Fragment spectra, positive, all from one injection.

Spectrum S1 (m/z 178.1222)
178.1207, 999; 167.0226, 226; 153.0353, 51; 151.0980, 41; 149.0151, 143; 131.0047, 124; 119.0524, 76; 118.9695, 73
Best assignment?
Tentative composition C11H16NO+. Retention 5.3 min.

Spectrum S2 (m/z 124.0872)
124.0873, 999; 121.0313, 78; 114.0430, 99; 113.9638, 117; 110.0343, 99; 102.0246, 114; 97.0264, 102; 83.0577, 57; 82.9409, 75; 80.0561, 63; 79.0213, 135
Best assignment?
Tentative composition C6H10N3+. A better scan would help confirm this. Retention 5.3 min.

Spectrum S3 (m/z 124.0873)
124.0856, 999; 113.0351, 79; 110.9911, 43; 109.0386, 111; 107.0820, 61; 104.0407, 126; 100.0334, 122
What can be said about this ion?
Tentative composition C6H10N3+. A better scan would help confirm this. Retention 5.4 min.

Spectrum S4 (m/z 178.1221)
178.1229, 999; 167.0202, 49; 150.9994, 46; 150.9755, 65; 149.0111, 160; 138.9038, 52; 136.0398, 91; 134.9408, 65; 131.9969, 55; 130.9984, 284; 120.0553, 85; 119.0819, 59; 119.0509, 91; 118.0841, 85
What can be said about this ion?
Tentative composition C11H16NO+. A better scan would help confirm this. Retention 5.4 min.

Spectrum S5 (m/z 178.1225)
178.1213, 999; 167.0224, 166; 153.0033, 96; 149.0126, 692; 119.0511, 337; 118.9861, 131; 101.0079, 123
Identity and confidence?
Tentative composition C11H16NO+. A better scan would help confirm this. Some main peaks are unassigned, so the spectrum may be mixed. Retention 5.4 min.

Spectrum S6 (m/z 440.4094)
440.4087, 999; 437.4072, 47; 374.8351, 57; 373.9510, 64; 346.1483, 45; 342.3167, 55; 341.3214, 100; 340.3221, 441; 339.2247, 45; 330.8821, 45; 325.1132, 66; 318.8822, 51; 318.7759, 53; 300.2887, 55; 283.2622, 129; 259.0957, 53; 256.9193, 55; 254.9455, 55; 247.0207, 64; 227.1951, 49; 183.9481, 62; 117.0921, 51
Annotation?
Tentative composition C27H54NO3+. Retention 5.4 min.

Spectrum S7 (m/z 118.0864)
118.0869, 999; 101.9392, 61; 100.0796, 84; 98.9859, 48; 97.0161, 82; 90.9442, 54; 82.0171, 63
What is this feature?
Ion formula C5H12NO2+; adduct and structure open. Retention 5.5 min.

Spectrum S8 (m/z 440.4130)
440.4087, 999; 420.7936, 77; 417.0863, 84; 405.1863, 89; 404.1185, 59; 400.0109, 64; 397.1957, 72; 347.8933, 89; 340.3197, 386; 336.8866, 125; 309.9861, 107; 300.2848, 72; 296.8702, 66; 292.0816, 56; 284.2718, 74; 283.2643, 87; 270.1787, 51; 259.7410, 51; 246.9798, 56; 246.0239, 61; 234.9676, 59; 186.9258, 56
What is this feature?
Tentative composition C27H54NO3+. A better scan would help confirm this. Retention 5.5 min.

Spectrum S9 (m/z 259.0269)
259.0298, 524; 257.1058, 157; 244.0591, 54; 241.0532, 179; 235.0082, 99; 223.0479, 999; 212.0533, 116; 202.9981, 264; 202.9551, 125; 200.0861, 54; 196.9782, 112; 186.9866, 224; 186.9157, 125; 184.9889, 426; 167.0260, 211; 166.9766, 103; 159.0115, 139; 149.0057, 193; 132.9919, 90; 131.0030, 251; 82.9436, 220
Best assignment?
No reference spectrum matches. Candidate ion formulas, none certain: C13H8ClN2O2+ 0.15. Retention 5.5 min.

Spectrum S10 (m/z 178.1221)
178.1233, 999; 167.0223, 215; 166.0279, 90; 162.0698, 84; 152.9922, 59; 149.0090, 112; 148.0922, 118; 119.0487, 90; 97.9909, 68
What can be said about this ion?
Ion formula C11H16NO+; adduct and structure open. A better scan would help confirm this. Retention 5.6 min.

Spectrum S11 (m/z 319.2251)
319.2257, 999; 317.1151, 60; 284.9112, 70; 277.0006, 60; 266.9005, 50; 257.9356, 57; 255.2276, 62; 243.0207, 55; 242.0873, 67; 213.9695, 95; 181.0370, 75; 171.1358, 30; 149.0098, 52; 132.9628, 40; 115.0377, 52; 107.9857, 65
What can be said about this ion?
Tentative composition C20H31O3+. A better scan would help confirm this. Retention 5.6 min.

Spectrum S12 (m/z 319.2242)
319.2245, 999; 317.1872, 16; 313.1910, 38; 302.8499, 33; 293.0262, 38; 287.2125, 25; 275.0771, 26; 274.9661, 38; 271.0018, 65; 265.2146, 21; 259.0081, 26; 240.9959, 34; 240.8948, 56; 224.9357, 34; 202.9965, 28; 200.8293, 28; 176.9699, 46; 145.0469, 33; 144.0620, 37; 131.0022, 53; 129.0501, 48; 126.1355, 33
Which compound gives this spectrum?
Tentative composition C20H31O3+. A better scan would help confirm this. Retention 5.6 min.

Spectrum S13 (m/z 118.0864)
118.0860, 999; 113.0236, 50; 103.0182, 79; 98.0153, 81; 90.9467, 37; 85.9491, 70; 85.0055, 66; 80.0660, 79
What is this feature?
Tentative composition C5H12NO2+. Retention 5.6 min.

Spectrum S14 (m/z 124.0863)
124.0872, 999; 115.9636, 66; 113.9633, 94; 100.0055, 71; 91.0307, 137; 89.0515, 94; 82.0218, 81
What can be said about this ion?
Tentative composition C6H10N3+. A better scan would help confirm this. Retention 5.7 min.

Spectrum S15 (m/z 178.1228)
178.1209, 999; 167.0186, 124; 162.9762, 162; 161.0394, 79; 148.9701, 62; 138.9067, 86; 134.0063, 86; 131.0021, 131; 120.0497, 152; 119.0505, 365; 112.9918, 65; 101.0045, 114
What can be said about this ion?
Ion formula C11H16NO+; adduct and structure open. A better scan would help confirm this. Retention 5.8 min.

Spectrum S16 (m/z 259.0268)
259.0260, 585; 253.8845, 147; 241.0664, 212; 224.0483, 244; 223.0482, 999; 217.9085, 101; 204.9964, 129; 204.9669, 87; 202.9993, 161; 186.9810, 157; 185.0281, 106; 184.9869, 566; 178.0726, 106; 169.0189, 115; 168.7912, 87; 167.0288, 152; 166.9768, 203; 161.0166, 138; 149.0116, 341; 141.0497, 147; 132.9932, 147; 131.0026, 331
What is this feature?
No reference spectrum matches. Formula: undetermined. Neutral losses: 3 H2O to 204.9964. Retention 5.8 min.

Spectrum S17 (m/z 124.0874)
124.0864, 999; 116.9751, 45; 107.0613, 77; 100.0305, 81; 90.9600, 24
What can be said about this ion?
Tentative composition C6H10N3+. A better scan would help confirm this. Retention 5.8 min.

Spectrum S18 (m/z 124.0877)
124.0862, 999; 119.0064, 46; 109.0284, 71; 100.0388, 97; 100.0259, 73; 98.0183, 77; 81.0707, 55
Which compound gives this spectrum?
Tentative composition C6H10N3+. A better scan would help confirm this. Retention 5.8 min.

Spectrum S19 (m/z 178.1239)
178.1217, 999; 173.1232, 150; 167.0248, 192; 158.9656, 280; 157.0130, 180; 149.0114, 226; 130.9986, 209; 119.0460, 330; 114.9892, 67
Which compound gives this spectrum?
Ion formula C11H16NO+; adduct and structure open. A better scan would help confirm this. Some main peaks are unassigned, so the spectrum may be mixed. Retention 5.8 min.

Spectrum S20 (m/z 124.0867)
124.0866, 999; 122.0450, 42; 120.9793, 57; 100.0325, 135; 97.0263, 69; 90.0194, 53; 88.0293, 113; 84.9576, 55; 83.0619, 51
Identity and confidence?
Tentative composition C6H10N3+. A better scan would help confirm this. Retention 5.9 min.

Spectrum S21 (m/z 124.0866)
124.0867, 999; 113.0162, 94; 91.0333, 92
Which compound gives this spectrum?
Tentative composition C6H10N3+. A better scan would help confirm this. Retention 5.9 min.

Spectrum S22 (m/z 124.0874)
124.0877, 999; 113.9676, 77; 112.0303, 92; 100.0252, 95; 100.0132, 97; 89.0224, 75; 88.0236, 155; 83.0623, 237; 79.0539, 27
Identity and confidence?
Tentative composition C6H10N3+. A better scan would help confirm this. Retention 5.9 min.

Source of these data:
Acquired on: maXis
Sample: run type: blank
Title: CalTech murine model autism study
